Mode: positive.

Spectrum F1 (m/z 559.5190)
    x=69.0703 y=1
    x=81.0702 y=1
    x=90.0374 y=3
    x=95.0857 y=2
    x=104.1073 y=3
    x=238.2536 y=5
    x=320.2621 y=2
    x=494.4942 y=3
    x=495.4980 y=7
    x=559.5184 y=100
By mass alone: 104.1073 C5H14NO+, 95.0857 C7H11+, 81.0702 C6H9+, 69.0703 C5H9+. No confident formula. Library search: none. RT 453 s.

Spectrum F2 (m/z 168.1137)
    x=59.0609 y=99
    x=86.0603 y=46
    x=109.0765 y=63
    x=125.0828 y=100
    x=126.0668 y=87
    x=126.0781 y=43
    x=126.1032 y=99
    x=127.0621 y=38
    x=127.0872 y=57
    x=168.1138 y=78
The ion is C8H14N3O+. (p = 0.96). RT 454 s.
Peak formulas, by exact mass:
m/z 59.0609 C2H7N2+ (C6H7NO lost)
m/z 86.0603 C4H8NO+ (C4H6N2 lost)
m/z 109.0765 C6H9N2+ (C2H5NO lost)
m/z 126.0668 C5H8N3O+ (C3H6 lost)
m/z 126.1032 C6H12N3+ (C2H2O lost)
m/z 127.0872 C6H11N2O+ (C2H3N lost)
m/z 168.1138 C8H14N3O+ precursor

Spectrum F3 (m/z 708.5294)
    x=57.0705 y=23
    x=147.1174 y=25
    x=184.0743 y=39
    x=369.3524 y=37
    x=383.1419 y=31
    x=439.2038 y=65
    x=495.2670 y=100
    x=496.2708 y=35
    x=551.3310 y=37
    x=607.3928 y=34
By mass alone: 147.1174 C11H15+, 57.0705 C4H9+. Formula candidates: C37H74NO11+ 0.19. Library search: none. RT 386 s.

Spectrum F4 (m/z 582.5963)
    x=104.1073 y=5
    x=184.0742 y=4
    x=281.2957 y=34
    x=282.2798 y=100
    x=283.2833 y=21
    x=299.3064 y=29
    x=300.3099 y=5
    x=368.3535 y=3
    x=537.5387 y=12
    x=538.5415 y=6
[M+NH4]+ of C36H72N2O2; probably N-[2-(hexadecanoylamino)ethyl]octadecanamide, CCCCCCCCCCCCCCCCCC(=O)NCCNC(=O)CCCCCCCCCCCCCCC or a near isomer. (p = 0.71). RT 376 s.
Peak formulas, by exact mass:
m/z 104.1073 C5H14NO+
m/z 281.2957 C18H37N2+
m/z 282.2798 C18H36NO+
m/z 299.3064 C18H39N2O+
m/z 537.5387 C34H69N2O2+ (C2H7N lost)
Structure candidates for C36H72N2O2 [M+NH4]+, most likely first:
N-[2-(hexadecanoylamino)ethyl]octadecanamide, CCCCCCCCCCCCCCCCCC(=O)NCCNC(=O)CCCCCCCCCCCCCCC 0.71
none of these 0.29

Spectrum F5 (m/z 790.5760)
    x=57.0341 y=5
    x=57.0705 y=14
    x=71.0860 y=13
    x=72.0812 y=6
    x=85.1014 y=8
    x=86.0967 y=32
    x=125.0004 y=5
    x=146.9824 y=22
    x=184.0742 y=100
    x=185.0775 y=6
Best ion formula, uncertain: C44H82NNaO7P+. Likely class: Glycerophospholipids. (p = 0.56). RT 443 s.
Peak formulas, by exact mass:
m/z 57.0341 C3H5O+
m/z 57.0705 C4H9+
m/z 71.0860 C5H11+
m/z 72.0812 C4H10N+
m/z 85.1014 C6H13+
m/z 86.0967 C5H12N+
m/z 146.9824 C2H5NaO4P+

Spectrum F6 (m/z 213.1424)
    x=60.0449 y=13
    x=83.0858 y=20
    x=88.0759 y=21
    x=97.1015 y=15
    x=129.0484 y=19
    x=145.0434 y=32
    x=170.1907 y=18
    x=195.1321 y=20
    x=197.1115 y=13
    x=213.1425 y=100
Losses from the precursor: H2O to 195.1321. By mass alone: 97.1015 C7H13+, 83.0858 C6H11+. No confident formula. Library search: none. RT 403 s.

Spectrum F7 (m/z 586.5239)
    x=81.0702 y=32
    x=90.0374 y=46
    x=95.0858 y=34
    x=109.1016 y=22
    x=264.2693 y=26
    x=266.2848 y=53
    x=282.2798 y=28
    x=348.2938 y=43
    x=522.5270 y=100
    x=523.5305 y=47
Formula candidates: C35H72NO3S+ 0.66. The first would be C35H71NO3S as [M+H]+. Assuming C35H72NO3S+: peaks explained: 522.5270 C34H68NO2+, 348.2938 C19H42NO2S+, 282.2798 C18H36NO+, 266.2848 C18H36N+, 264.2693 C18H34N+, 109.1016 C8H13+, 95.0858 C7H11+, 90.0374 C3H8NS+, 81.0702 C6H9+. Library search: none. RT 399 s.

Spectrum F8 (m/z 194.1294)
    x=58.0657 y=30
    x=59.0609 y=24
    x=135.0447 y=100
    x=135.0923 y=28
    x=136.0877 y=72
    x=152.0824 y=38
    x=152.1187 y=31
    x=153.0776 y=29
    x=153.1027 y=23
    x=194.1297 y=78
Best ion formula, uncertain: C10H16N3O+. (p = 0.52). RT 376 s.
Peak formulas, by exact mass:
m/z 58.0657 C3H8N+ (C7H8N2O lost)
m/z 59.0609 C2H7N2+ (C8H9NO lost)
m/z 135.0923 C8H11N2+ (C2H5NO lost)
m/z 136.0877 C7H10N3+ (C3H6O lost)
m/z 152.0824 C7H10N3O+ (C3H6 lost)
m/z 152.1187 C8H14N3+ (C2H2O lost)
m/z 153.1027 C8H13N2O+ (C2H3N lost)
m/z 194.1297 C10H16N3O+ precursor

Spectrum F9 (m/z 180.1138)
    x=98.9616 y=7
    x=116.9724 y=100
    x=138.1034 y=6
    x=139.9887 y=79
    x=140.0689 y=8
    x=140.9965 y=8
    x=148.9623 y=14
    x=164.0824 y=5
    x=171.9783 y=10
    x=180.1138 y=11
Best ion formula, uncertain: C9H14N3O+. Another ion of the same compound would help confirm this. Some main peaks are unassigned, so the spectrum may be mixed. RT 387 s.

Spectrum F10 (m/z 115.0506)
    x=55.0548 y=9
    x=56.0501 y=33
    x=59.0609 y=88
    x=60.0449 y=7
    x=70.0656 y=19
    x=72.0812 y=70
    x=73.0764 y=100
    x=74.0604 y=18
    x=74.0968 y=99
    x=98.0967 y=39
Best ion formula, uncertain: C4H7N2O2+. This spectrum alone may not be enough to confirm it. Some main peaks are unassigned, so the spectrum may be mixed. RT 407 s.

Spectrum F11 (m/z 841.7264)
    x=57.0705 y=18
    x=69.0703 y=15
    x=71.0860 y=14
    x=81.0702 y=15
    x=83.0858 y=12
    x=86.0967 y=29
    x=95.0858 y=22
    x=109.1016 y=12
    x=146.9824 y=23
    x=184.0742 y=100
By mass alone: 109.1016 C8H13+, 95.0858 C7H11+, 86.0967 C5H12N+, 83.0858 C6H11+, 81.0702 C6H9+, 71.0860 C5H11+, 69.0703 C5H9+, 57.0705 C4H9+. No confident formula. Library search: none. RT 442 s.

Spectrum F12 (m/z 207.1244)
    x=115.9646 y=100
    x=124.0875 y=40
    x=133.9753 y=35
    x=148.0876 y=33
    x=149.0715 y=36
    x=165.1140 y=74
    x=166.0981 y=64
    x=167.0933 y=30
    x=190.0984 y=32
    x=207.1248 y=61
Best ion formula, uncertain: C10H15N4O+. Another ion of the same compound would help confirm this. (p = 0.83). RT 454 s.
Peak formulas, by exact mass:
m/z 124.0875 C6H10N3+ (C4H5NO lost)
m/z 148.0876 C8H10N3+ (C2H5NO lost)
m/z 149.0715 C8H9N2O+ (C2H6N2 lost)
m/z 165.1140 C8H13N4+ (C2H2O lost)
m/z 166.0981 C8H12N3O+ (C2H3N lost)
m/z 167.0933 C7H11N4O+ (C3H4 lost)
m/z 190.0984 C10H12N3O+ (NH3 lost)
m/z 207.1248 C10H15N4O+ precursor

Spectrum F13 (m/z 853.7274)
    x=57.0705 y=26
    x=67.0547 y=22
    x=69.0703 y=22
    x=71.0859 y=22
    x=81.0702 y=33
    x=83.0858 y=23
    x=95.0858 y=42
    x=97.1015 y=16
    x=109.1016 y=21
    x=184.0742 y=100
By mass alone: 109.1016 C8H13+, 97.1015 C7H13+, 95.0858 C7H11+, 83.0858 C6H11+, 81.0702 C6H9+, 71.0859 C5H11+, 69.0703 C5H9+, 67.0547 C5H7+, 57.0705 C4H9+. No confident formula. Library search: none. RT 434 s.

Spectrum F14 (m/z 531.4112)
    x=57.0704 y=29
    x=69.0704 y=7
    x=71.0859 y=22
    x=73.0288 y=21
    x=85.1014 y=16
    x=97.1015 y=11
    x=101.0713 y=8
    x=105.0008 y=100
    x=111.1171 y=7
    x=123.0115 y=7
[M+H]+ of C30H58O5S; probably CCCCCCCCCCCCOC(=O)CCSCCC(=O)OCCCCCCC(O)CCCCC or a near isomer. Likely class: Carboxylic acids and derivatives. (p = 0.87). RT 390 s.
Peak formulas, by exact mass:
m/z 57.0704 C4H9+
m/z 69.0704 C5H9+
m/z 71.0859 C5H11+
m/z 73.0288 C3H5O2+
m/z 85.1014 C6H13+
m/z 97.1015 C7H13+
m/z 105.0008 C3H5O2S+
m/z 111.1171 C8H15+
m/z 123.0115 C3H7O3S+
Structure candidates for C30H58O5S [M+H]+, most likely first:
Didodecyl 3,3'-sulphinylbispropionate, CCCCCCCCCCCCOC(=O)CC[S+]([O-])CCC(=O)OCCCCCCCCCCCC 0.30
CCCCCCCCCCCCOC(=O)CCSCCC(=O)OCCCCCCC(O)CCCCC 0.05
CCCCCCCCCCCCOC(=O)CCSCC(O)C(=O)OCCCCCCCCCCCC 0.04
CC(C)CCCCCCCCCOC(=O)CC[S+]([O-])CCC(=O)OCCCCCCCCCC(C)C (in silico) 0.03
CCCCCCCCCCCCOC(=O)CCSCCC(=O)OCCCCCCCCCCCCO (in silico) 0.03
none of these 0.55

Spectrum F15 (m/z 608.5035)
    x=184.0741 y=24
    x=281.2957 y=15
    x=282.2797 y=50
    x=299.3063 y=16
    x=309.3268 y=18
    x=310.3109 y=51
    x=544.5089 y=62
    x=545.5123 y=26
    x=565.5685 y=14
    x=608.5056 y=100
No confident formula. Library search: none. RT 403 s.

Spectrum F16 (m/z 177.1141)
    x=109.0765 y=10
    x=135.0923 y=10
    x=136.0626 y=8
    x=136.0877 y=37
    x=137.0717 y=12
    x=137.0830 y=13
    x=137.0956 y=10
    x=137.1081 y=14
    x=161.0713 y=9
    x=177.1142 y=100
Best ion formula, uncertain: C9H13N4+. This spectrum alone may not be enough to confirm it. (p = 0.60). RT 428 s.
Peak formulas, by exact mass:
m/z 109.0765 C6H9N2+ (C3H4N2 lost)
m/z 135.0923 C8H11N2+ (CH2N2 lost)
m/z 136.0877 C7H10N3+ (C2H3N lost)
m/z 137.0830 C6H9N4+ (C3H4 lost)
m/z 137.0956 C7H11N3+•
m/z 137.1081 C8H13N2+ (CN2 lost)
m/z 177.1142 C9H13N4+ precursor

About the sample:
Source: Mus musculus
Mass spectrometer: Q Exactive
Preparation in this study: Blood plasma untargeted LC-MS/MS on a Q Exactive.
Study design: Mice were raised for 10 weeks under normal oxygen or intermittent hypoxia. Blood plasma was profiled by untargeted LC-MS to look for metabolic differences.
Material: blood plasma
Time: 10 weeks
Study: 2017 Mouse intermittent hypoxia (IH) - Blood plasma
